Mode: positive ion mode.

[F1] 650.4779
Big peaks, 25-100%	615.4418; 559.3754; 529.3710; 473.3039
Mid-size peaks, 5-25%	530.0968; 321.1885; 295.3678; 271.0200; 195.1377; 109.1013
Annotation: Losses from the precursor: H2O + NH3 to 615.4418. By mass alone: 109.1013 C8H13+. Retention time: 15.0 min.

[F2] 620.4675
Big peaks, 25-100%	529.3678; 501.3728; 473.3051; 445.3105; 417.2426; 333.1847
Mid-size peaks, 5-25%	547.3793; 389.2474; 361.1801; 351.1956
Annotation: Tentative composition C40H62NO4+. This ion alone may not settle the call. Some main peaks are unassigned, so the spectrum may be mixed. Retention time: 15.0 min.

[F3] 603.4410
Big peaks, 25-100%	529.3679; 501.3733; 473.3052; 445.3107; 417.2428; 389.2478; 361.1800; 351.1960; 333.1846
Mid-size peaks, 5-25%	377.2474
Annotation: Tentative composition C40H59O4+. Estimated probability 0.76. Retention time: 15.0 min.
Annotated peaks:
  529.3679 C36H49O3+ (loss of C4H10O)
  501.3733 C35H49O2+ (loss of C5H10O2)
  473.3052 C32H41O3+ (loss of C8H18O)
  445.3107 C31H41O2+ (loss of C9H18O2)
  417.2428 C28H33O3+ (loss of C12H26O)
  389.2478 C27H33O2+
  377.2474 C26H33O2+
  361.1800 C24H25O3+
  351.1960 C23H27O3+
  333.1846 C23H25O2+

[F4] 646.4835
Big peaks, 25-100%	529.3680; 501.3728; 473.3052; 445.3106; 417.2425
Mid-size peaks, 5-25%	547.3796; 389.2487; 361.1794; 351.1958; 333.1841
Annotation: Tentative formulas, best first: C42H64NO4+ (100% of fragment height). Retention time: 15.0 min.

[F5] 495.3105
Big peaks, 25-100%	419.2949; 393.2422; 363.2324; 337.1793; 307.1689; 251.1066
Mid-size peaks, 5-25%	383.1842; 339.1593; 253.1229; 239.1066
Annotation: Tentative formulas, best first: C31H43O5+ (91% of fragment height); C23H47N2O7S+ (96% of fragment height). Under C31H43O5+: peaks explained: 419.2949 C29H39O2+, 393.2422 C26H33O3+, 383.1842 C23H27O5+, 363.2324 C25H31O2+, 339.1593 C21H23O4+, 337.1793 C22H25O3+, 307.1689 C21H23O2+, 253.1229 C17H17O2+, 251.1066 C17H15O2+, 239.1066 C16H15O2+. Retention time: 15.1 min.

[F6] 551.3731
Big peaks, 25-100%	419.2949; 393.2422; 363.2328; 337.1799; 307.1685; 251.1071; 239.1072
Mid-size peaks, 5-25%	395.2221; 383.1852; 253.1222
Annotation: Tentative formulas, best first: C35H51O5+ (93% of fragment height). Retention time: 15.1 min.

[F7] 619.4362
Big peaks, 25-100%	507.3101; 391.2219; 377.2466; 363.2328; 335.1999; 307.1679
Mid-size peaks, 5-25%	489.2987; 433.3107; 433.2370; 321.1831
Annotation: Tentative composition C40H59O5+. Estimated probability 0.57. Retention time: 15.1 min.
Annotated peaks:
  507.3101 C32H43O5+ (loss of C8H16)
  489.2987 C32H41O4+ (loss of C8H18O)
  433.3107 C30H41O2+ (loss of C10H18O3)
  433.2370 C28H33O4+ (loss of C12H26O)
  377.2466 C26H33O2+
  363.2328 C25H31O2+
  335.1999 C23H27O2+
  321.1831 C22H25O2+
  307.1679 C21H23O2+

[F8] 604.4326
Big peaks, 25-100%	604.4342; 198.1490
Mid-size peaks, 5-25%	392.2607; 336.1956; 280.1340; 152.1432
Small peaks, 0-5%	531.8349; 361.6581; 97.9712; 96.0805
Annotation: By mass alone: 152.1432 C10H18N+, 96.0805 C6H10N+. Retention time: 15.2 min.

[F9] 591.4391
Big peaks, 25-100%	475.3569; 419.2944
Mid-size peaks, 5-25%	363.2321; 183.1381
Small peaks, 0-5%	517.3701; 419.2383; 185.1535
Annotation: Tentative formulas, best first: C39H59O4+ (78% of fragment height). Retention time: 15.3 min.

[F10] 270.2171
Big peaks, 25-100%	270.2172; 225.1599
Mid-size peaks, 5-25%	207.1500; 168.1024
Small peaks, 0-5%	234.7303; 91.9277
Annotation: Likely formula C14H27N3O2 ([M+H]+, ion C14H28N3O2+). Estimated probability 0.87. Retention time: 15.4 min.
Annotated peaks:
  270.2172 C14H28N3O2+ (precursor)
  225.1599 C12H21N2O2+ (loss of C2H7N)
  207.1500 C12H19N2O+ (loss of C2H9NO)
  168.1024 C9H14NO2+ (loss of C5H14N2)

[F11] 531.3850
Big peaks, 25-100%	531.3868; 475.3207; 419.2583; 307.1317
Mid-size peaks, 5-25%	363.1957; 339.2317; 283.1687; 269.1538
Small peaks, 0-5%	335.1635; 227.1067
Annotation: Losses from the precursor: C4H8 to 475.3207. Tentative formulas, best first: C36H51O3+ (77% of fragment height). Retention time: 15.4 min.

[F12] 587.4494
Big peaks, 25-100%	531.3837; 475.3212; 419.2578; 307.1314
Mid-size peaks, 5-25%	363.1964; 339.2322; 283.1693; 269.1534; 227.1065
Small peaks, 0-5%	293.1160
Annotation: Tentative formulas, best first: C40H59O3+ (95% of fragment height). Retention time: 15.4 min.

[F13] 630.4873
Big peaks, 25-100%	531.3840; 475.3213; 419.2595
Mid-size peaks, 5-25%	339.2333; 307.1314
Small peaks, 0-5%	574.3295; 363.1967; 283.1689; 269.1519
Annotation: Tentative formulas, best first: C42H64NO3+ (84% of fragment height). Retention time: 15.5 min.

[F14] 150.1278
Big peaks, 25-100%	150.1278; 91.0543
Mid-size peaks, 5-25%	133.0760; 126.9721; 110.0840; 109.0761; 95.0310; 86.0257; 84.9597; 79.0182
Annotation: The ion is C10H16N+. Retention time: 15.5 min.

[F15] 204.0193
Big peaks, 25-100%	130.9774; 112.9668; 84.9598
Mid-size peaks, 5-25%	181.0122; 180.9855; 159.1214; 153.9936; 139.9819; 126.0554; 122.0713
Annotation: By mass alone: 126.0554 C6H8NO2+. Retention time: 15.5 min.

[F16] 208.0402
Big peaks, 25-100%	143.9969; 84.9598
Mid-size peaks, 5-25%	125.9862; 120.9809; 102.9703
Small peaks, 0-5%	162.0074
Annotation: Reads as calcium adduct ion (CaC7H10N3O2+). Estimated probability 0.80. Retention time: 15.7 min.

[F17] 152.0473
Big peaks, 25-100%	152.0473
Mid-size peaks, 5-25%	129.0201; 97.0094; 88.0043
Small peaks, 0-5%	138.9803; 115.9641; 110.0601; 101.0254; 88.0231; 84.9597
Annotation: Not annotated. Retention time: 16.1 min.

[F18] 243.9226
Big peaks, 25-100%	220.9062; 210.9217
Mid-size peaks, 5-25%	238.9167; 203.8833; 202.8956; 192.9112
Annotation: Reads as inorganic or metal-containing ion. Estimated probability 0.80. Retention time: 16.3 min.

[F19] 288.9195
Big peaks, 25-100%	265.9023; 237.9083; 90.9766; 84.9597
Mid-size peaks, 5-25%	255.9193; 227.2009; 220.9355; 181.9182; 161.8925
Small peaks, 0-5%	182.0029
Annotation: Reads as inorganic or metal-containing ion. Estimated probability 0.80. Retention time: 16.8 min.

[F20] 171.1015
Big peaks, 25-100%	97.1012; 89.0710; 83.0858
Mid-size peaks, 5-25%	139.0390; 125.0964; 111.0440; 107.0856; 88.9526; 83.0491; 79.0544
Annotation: Likely formula C9H14O3 ([M+H]+, ion C9H15O3+). Retention time: 17.0 min.
